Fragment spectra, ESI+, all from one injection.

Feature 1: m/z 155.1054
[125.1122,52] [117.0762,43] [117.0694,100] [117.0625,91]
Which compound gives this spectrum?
Ion formula probably C9H15O2+. Some main peaks are unassigned, so the spectrum may be mixed. RT 385 s.

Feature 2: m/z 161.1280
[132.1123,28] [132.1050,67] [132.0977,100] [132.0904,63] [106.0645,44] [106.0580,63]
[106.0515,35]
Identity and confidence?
Ion formula probably C7H17N2O2+. Some main peaks are unassigned, so the spectrum may be mixed. RT 536 s.

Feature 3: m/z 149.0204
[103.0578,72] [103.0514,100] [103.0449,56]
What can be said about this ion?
Reads as inorganic or metal-containing ion. A better scan would help confirm this. RT 546 s.

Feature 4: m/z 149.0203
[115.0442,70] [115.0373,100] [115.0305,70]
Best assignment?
Reads as inorganic or metal-containing ion. A better scan would help confirm this. RT 549 s.

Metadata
Species named by the depositors: Fungi
Mass spectrometer: micrOTOF
Study design: Crude extracts of fungal strains isolated from the root endosphere of various plant species across Europe were profiled by UPLC-HR-ESI-MS/MS for chemotaxonomy. Each run is a different strain grown in pure culture, so there is no designed comparison between conditions.
Preparation in this study: Crude extracts of fungal pure cultures analysed by UPLC-HR-ESI-MS/MS on a micrOTOF instrument.
Method: UPLC-HR-ESI-MS/MS micrOTOF
Material: crude extract of pure culture
Setting: root endosphere of plants, Europe
Data set: Metabolomics-based chemotaxonomy of root endophytic fungi - UPLC-HR-ESI-MS/MS dataset
Keywords: Endophytes, Fungi
